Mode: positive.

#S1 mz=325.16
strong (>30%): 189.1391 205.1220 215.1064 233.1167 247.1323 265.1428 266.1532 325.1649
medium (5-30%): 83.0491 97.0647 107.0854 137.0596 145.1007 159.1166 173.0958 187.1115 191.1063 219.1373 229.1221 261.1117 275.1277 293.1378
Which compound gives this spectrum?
Reads as calcium adduct ion (CaC12H31NO4S+). (p = 0.52). RT 7.9 min.

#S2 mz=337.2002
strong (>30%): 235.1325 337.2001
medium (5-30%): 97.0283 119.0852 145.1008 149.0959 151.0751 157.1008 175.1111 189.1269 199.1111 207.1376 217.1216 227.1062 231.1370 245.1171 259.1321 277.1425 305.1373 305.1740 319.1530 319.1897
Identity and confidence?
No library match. No formula scored well. Fragments with one fitting formula: 157.1008 C12H13+, 149.0959 C10H13O+, 119.0852 C9H11+, 97.0283 C5H5O2+. RT 7.9 min.

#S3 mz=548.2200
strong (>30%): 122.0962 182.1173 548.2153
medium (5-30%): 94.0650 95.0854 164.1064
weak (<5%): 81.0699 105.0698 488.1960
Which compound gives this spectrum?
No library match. No formula scored well. Fragments with one fitting formula: 122.0962 C8H12N+, 95.0854 C7H11+, 94.0650 C6H8N+. RT 7.9 min.

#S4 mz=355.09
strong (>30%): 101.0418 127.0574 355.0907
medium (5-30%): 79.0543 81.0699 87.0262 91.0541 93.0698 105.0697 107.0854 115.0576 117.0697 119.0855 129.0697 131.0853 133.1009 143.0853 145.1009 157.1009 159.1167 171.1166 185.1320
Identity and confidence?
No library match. No formula scored well. Fragments with one fitting formula: 143.0853 C11H11+, 131.0853 C10H11+, 129.0697 C10H9+, 119.0855 C9H11+, 117.0697 C9H9+, 107.0854 C8H11+, 105.0697 C8H9+, 93.0698 C7H9+, 91.0541 C7H7+, 81.0699 C6H9+, 79.0543 C6H7+. RT 7.9 min.

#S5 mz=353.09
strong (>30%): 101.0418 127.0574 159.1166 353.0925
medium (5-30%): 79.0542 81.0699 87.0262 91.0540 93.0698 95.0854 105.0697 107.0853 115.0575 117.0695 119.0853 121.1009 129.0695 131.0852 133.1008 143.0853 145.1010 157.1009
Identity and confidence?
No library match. No formula scored well. Fragments with one fitting formula: 159.1166 C12H15+, 157.1009 C12H13+, 143.0853 C11H11+, 131.0852 C10H11+, 129.0695 C10H9+, 121.1009 C9H13+, 119.0853 C9H11+, 117.0695 C9H9+, 107.0853 C8H11+, 105.0697 C8H9+, 95.0854 C7H11+, 93.0698 C7H9+, 91.0540 C7H7+, 81.0699 C6H9+, 79.0542 C6H7+. RT 7.9 min.

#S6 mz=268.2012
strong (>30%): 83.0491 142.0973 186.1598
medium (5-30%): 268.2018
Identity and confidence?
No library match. No formula scored well. Fragments with one fitting formula: 142.0973 C6H12N3O+, 83.0491 C5H7O+. RT 8.0 min.

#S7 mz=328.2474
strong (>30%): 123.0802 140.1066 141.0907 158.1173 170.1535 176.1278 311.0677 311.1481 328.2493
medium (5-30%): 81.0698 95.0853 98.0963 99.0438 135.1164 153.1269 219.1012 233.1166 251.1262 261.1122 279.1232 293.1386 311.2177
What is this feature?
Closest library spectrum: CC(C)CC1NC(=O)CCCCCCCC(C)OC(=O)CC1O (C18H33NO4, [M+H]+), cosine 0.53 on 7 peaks; too weak to name it. No formula scored well. Fragments with one fitting formula: 158.1173 C8H16NO2+, 141.0907 C8H13O2+, 140.1066 C8H14NO+, 135.1164 C10H15+, 123.0802 C8H11O+, 99.0438 C5H7O2+, 98.0963 C6H12N+, 95.0853 C7H11+, 81.0698 C6H9+. RT 8.0 min.

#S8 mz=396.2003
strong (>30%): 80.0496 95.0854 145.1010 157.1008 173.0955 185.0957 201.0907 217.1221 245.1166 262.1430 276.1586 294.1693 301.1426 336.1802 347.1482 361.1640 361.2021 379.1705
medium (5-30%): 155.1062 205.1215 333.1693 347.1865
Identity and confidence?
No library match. No formula scored well. Fragments with one fitting formula: 157.1008 C12H13+, 95.0854 C7H11+, 80.0496 C5H6N+. RT 8.0 min.

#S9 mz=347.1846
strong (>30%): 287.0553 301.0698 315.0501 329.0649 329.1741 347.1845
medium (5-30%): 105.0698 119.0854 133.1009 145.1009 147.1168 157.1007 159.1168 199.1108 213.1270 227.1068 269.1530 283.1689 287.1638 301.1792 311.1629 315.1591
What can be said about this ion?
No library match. No formula scored well. Fragments with one fitting formula: 159.1168 C12H15+, 157.1007 C12H13+, 147.1168 C11H15+, 119.0854 C9H11+, 105.0698 C8H9+. RT 8.0 min.

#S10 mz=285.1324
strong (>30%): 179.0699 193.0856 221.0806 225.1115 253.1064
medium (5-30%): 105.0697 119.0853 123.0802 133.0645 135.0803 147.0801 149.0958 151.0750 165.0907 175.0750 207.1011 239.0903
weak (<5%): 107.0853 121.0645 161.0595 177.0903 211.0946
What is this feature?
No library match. No formula scored well. Fragments with one fitting formula: 149.0958 C10H13O+, 135.0803 C9H11O+, 123.0802 C8H11O+, 119.0853 C9H11+, 105.0697 C8H9+. RT 8.0 min.

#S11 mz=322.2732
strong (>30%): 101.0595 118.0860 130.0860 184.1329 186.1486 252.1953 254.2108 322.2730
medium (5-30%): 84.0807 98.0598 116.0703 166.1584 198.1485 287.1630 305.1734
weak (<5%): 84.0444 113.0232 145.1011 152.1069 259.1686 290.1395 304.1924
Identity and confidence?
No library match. No formula scored well. Fragments with one fitting formula: 166.1584 C11H20N+, 152.1069 C9H14NO+, 130.0860 C6H12NO2+, 118.0860 C5H12NO2+, 116.0703 C5H10NO2+, 113.0232 C5H5O3+, 101.0595 C5H9O2+, 98.0598 C5H8NO+, 84.0807 C5H10N+, 84.0444 C4H6NO+. RT 8.0 min.

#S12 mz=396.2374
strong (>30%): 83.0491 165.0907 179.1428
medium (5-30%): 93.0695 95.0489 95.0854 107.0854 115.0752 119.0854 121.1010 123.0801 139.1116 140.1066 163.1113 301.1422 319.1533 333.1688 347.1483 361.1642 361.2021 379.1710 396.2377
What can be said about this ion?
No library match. No formula scored well. Fragments with one fitting formula: 163.1113 C11H15O+, 140.1066 C8H14NO+, 139.1116 C9H15O+, 121.1010 C9H13+, 119.0854 C9H11+, 115.0752 C6H11O2+, 107.0854 C8H11+, 95.0854 C7H11+, 95.0489 C6H7O+, 93.0695 C7H9+, 83.0491 C5H7O+. RT 8.1 min.

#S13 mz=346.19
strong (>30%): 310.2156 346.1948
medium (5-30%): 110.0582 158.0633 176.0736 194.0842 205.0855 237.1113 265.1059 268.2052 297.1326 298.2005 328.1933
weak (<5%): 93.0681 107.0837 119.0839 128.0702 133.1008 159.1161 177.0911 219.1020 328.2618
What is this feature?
Reads as calcium adduct ion (CaC15H32NO5+). (p = 0.51). RT 8.1 min.

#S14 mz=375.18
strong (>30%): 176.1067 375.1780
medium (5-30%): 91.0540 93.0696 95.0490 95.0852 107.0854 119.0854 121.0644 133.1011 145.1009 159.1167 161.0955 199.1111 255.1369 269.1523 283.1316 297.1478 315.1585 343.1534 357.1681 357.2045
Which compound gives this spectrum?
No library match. No formula scored well. Fragments with one fitting formula: 159.1167 C12H15+, 119.0854 C9H11+, 107.0854 C8H11+, 95.0852 C7H11+, 95.0490 C6H7O+, 93.0696 C7H9+, 91.0540 C7H7+. RT 8.1 min.

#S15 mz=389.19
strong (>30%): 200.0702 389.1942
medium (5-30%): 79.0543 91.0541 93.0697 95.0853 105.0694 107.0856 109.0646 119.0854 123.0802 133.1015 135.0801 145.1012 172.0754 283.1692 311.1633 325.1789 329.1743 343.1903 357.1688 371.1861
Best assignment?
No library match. No formula scored well. Fragments with one fitting formula: 135.0801 C9H11O+, 123.0802 C8H11O+, 119.0854 C9H11+, 109.0646 C7H9O+, 107.0856 C8H11+, 105.0694 C8H9+, 95.0853 C7H11+, 93.0697 C7H9+, 91.0541 C7H7+, 79.0543 C6H7+. Possible markers: 91.0541 (benzyl or tropylium). RT 8.1 min.
